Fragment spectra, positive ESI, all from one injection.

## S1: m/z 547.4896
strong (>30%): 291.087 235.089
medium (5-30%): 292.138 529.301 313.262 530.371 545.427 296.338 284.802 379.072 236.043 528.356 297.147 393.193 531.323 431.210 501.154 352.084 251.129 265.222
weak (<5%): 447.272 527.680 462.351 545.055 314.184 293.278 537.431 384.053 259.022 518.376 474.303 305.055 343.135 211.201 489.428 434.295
Ion formula probably C32H68O4P+. Much of the strong signal is not assigned to this ion. Retention 1064 s.

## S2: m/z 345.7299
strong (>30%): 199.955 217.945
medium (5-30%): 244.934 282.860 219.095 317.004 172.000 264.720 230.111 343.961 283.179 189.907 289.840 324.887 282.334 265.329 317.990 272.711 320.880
Reads as inorganic or metal-containing ion. Retention 1097 s.

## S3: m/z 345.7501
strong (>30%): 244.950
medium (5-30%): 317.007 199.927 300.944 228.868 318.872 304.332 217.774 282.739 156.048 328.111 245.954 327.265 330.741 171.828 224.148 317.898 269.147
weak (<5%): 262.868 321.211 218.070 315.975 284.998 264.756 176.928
Reads as inorganic or metal-containing ion. Retention 1106 s.

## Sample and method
Sample origin: Fungi
Mass spectrometer: amaZon X
Preparation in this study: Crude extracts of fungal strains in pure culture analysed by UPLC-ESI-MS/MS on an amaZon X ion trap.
Material: crude extract of pure fungal culture
Setting: root endosphere isolate
Method: UPLC-ESI-MS/MS, amaZon X
Dataset: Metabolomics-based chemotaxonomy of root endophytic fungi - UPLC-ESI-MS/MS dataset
Keywords: Endophytes, Fungi
